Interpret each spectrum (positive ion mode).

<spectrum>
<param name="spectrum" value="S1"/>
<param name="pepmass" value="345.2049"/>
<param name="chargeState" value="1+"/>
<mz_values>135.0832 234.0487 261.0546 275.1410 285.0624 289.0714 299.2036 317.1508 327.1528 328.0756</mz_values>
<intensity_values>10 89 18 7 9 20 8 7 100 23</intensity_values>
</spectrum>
The ion is C21H29O4+. A better scan would help confirm this. Much of the strong signal is not assigned to this ion. Observed at 188 s.

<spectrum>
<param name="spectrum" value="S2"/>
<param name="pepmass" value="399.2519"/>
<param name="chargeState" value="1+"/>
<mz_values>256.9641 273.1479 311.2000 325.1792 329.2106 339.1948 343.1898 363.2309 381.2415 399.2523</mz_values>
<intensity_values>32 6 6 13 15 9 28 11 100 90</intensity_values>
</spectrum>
Neutral losses: H2O to 381.2415, 2 H2O to 363.2309, C4H8 to 343.1898. Ion C25H35O4+, likely [M+H]+ of C25H34O4; structure open. Estimated probability 0.75. Observed at 204 s.
Possible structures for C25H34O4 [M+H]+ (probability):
C=C(C)C1CC23C(=O)C(C(=O)C(C)C)=C(O)C(CC=C(C)C)(CC2C1(C)C)C3=O: 0.14
CC(C)=CCC1(CC=C(C)C)C(=O)C(C(=O)C(C)C)=C(O)C2=C1OC(C)(C)C=C2: 0.05
none of these: 0.81

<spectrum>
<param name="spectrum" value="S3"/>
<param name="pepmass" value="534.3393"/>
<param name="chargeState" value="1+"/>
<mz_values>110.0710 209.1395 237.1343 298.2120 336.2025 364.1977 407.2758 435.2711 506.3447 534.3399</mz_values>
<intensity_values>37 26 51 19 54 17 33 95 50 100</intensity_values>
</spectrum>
Neutral losses: CO to 506.3447. Main product ions: 435.2711 C21H35N6O4+, 336.2025 C16H26N5O3+, 237.1343 C11H17N4O2+. Ion C26H44N7O5+, likely [M+H]+ of C26H43N7O5; structure open. Estimated probability 0.90. Observed at 200 s.
Possible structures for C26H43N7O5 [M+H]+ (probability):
CC(C)C1NC(=O)C(Cc2cnc[nH]2)NC(=O)C(C(C)C)NC(=O)C(C(C)C)NC(=O)C(C(C)C)NC1=O (in silico): 0.22
none of these: 0.78

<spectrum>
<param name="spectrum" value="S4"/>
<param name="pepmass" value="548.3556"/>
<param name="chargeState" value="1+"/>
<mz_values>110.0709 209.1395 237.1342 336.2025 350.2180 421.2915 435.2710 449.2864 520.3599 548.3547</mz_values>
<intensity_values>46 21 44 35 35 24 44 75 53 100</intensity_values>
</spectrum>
Neutral losses: CO to 520.3599. Ion C27H46N7O5+, likely [M+H]+ of C27H45N7O5; structure open. Likely class: Carboxylic acids and derivatives. Estimated probability 0.80. Observed at 209 s.

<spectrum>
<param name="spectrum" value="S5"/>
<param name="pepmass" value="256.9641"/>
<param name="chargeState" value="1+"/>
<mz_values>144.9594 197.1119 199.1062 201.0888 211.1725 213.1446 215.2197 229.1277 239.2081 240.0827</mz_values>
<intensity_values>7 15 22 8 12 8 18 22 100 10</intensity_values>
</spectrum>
Likely inorganic or metal-containing ion. A better scan would help confirm this. Estimated probability 0.78. Observed at 192 s.

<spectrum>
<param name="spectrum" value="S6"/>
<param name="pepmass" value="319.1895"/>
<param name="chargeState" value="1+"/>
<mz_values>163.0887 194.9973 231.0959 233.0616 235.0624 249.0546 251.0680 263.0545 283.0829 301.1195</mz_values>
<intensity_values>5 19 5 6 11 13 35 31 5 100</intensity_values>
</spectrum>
The ion is C19H27O4+. A better scan would help confirm this. Much of the strong signal is not assigned to this ion. Observed at 177 s.

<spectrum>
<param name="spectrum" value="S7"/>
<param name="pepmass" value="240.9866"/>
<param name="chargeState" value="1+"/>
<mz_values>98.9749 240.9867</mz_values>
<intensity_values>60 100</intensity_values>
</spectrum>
Likely inorganic or metal-containing ion. Estimated probability 0.80. Observed at 192 s.

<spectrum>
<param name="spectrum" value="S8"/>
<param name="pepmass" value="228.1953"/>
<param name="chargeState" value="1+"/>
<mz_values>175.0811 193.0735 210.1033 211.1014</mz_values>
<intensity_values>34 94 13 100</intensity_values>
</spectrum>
The ion is C13H26NO2+. A better scan would help confirm this. Much of the strong signal is not assigned to this ion. Observed at 202 s.

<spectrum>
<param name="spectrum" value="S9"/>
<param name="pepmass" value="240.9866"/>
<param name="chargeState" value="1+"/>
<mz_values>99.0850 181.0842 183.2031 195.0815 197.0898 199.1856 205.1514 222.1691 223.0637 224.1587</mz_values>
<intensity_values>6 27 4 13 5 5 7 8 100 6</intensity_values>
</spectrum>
Likely inorganic or metal-containing ion. A better scan would help confirm this. Estimated probability 0.78. Observed at 173 s.

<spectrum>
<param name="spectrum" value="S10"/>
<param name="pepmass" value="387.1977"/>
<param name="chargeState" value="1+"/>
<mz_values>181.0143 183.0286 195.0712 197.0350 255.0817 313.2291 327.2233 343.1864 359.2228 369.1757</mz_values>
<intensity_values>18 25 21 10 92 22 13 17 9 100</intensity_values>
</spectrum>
Best ion formula, uncertain: C17H32NaO8+. A better scan would help confirm this. Much of the strong signal is not assigned to this ion. Observed at 171 s.

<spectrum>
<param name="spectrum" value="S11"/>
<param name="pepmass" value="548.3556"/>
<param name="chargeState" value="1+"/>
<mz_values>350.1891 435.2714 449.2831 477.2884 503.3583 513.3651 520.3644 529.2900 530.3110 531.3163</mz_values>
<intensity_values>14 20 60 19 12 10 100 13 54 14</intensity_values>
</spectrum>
Best ion formula, uncertain: C27H46N7O5+. A better scan would help confirm this. Observed at 209 s.

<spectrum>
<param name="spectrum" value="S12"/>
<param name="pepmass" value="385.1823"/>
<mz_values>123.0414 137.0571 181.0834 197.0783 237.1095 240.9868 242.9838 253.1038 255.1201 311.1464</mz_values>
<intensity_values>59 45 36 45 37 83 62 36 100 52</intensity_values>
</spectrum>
No annotation. Observed at 171 s.

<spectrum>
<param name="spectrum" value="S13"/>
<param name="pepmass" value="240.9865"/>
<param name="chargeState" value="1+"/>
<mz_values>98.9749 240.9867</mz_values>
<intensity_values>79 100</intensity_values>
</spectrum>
Likely inorganic or metal-containing ion. Estimated probability 0.80. Observed at 183 s.

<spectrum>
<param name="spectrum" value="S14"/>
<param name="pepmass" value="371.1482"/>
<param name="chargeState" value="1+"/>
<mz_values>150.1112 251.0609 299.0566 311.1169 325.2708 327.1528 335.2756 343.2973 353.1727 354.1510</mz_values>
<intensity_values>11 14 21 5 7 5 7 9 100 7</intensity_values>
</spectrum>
The ion is C21H23O6+. A better scan would help confirm this. Much of the strong signal is not assigned to this ion. Observed at 209 s.

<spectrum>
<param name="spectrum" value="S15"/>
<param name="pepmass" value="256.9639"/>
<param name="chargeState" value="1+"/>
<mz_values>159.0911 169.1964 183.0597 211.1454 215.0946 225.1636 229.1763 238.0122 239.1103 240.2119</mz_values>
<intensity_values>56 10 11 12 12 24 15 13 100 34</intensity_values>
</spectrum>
Likely inorganic or metal-containing ion. A better scan would help confirm this. Estimated probability 0.78. Observed at 182 s.

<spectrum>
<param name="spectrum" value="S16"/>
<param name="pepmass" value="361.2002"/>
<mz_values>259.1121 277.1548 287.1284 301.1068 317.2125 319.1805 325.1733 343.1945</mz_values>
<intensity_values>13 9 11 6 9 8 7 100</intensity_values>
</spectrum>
Ion C21H29O5+, likely [M+H]+ of C21H28O5; structure open. Observed at 169 s.

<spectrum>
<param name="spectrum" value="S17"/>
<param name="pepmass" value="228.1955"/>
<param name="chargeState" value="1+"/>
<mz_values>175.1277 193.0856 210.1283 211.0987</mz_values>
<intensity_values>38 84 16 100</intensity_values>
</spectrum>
The ion is C13H26NO2+. A better scan would help confirm this. Much of the strong signal is not assigned to this ion. Observed at 193 s.

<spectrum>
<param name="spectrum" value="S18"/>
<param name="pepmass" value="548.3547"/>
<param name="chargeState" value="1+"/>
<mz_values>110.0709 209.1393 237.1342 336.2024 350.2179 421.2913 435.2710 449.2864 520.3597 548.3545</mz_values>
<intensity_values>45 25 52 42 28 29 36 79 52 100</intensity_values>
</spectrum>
Neutral losses: CO to 520.3597. Ion C27H46N7O5+, likely [M+H]+ of C27H45N7O5; structure open. Likely class: Carboxylic acids and derivatives. Estimated probability 0.80. Observed at 216 s.

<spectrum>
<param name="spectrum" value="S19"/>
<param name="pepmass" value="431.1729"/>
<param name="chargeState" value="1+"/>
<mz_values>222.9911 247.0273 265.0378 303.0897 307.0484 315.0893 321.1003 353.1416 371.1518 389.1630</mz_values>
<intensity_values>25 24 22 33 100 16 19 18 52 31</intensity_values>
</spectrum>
Neutral losses: C2H2O to 389.1630, C2H4O2 to 371.1518. Ranked ion formulas (unconfirmed): C21H27N4O4S+ (score 0.46, explains 88%); C20H31O8S+ (score 0.16, explains 85%). Observed at 189 s.

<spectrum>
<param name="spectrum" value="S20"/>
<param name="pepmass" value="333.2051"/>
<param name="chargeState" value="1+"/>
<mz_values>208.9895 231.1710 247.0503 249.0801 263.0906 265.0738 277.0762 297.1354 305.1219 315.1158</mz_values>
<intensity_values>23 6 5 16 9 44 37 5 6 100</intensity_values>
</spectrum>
The ion is C20H29O4+. A better scan would help confirm this. Much of the strong signal is not assigned to this ion. Observed at 184 s.

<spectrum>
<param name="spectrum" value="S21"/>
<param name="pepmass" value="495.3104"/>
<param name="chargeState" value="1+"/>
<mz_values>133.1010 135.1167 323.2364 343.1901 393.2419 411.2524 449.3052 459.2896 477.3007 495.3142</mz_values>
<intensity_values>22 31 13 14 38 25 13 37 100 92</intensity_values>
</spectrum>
Neutral losses: H2O to 477.3007, 2 H2O to 459.2896, CH2O2 to 449.3052. Ranked ion formulas (unconfirmed): C31H43O5+ (score 0.90, explains 97%). Under C31H43O5+: fragments: 477.3007 C31H41O4+, 459.2896 C31H39O3+, 411.2524 C26H35O4+, 393.2419 C26H33O3+, 135.1167 C10H15+, 133.1010 C10H13+. Observed at 191 s.

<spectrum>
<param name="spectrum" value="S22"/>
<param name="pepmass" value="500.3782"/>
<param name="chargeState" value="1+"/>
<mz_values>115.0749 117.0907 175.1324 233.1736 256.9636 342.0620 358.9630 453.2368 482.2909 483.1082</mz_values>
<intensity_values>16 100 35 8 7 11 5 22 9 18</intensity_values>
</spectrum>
[M+NH4]+ of C24H50O9, probably PPG (8), CC(O)COC(C)COC(C)COC(C)COC(C)COC(C)COC(C)COC(C)CO. Likely class: Organooxygen compounds. Estimated probability 0.86. Observed at 207 s.
Possible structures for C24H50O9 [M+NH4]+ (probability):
PPG (8), CC(O)COC(C)COC(C)COC(C)COC(C)COC(C)COC(C)COC(C)CO: 0.86
none of these: 0.14

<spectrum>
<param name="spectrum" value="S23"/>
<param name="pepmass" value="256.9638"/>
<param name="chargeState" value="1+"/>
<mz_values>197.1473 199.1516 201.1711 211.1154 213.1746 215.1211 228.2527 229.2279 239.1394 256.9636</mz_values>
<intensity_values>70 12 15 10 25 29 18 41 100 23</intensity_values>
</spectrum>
Likely inorganic or metal-containing ion. A better scan would help confirm this. Estimated probability 0.78. Observed at 213 s.

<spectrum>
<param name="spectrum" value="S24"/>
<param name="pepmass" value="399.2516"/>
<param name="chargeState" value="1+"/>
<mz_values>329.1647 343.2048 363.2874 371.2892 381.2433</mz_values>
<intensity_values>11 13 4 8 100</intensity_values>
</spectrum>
Best ion formula, uncertain: C25H35O4+. Observed at 221 s.

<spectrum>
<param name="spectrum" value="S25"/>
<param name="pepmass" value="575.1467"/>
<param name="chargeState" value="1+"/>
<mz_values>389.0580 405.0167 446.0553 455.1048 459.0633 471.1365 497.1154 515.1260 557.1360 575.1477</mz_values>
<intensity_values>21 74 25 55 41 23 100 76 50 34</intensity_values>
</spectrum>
Neutral losses: H2O to 557.1360, C2H4O2 to 515.1260. Ranked ion formulas (unconfirmed): C38H23O6+ (score 0.80, explains 96%); C30H27N2O8S+ (score 0.16, explains 96%). Under C38H23O6+: fragment formulas: 557.1360 C38H21O5+, 515.1260 C36H19O4+, 471.1365 C35H19O2+. Observed at 180 s.

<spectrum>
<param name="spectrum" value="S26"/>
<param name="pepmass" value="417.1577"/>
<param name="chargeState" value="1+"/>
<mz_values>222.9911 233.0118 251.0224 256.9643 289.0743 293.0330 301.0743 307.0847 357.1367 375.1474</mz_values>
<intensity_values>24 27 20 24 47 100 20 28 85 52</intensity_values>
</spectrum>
Neutral losses: C2H2O to 375.1474, C2H4O2 to 357.1367. Ranked ion formulas (unconfirmed): C20H25N4O4S+ (score 0.74, explains 85%). Top candidate: [M+H]+ of C20H24N4O4S. Observed at 179 s.

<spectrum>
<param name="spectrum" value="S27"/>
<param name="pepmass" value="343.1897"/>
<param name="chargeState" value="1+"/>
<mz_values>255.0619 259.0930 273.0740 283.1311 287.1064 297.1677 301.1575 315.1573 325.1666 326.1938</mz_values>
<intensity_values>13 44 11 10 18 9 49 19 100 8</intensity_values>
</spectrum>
The ion is C21H27O4+. A better scan would help confirm this. Much of the strong signal is not assigned to this ion. Observed at 180 s.

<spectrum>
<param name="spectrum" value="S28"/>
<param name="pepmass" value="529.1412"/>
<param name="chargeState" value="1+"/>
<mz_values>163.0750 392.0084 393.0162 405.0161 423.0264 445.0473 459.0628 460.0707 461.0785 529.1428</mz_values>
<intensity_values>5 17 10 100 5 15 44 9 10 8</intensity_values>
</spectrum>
Neutral losses: C5H8 to 461.0785. Ranked ion formulas (unconfirmed): C23H26N2NaO11+ (score 0.11, explains 89%). Observed at 186 s.

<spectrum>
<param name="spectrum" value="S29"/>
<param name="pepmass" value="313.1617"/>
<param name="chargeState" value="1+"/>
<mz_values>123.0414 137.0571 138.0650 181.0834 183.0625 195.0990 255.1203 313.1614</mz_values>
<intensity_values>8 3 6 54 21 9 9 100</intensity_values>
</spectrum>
Ion C14H26NaO6+, likely [M+Na]+ of C14H26O6; structure open. Estimated probability 0.88. Observed at 170 s.

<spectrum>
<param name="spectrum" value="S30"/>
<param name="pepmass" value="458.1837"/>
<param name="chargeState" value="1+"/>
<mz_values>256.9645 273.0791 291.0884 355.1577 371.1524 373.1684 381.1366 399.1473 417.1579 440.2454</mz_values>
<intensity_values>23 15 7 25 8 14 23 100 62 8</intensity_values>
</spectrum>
Not annotated. Observed at 181 s.

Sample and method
Source given for the study: soil microbial community
MS platform: LTQ Orbitrap Velos Pro
Study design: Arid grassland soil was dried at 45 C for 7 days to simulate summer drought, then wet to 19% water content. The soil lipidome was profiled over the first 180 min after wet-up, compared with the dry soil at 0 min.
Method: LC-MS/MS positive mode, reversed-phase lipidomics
Treatment: rewetting with water to 19% gravimetric water
Material: arid grassland soil
Time: 20 min after wet-up
Project: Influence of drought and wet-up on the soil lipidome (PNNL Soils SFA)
Keywords: soil lipidomics, drought, wet-up
Repository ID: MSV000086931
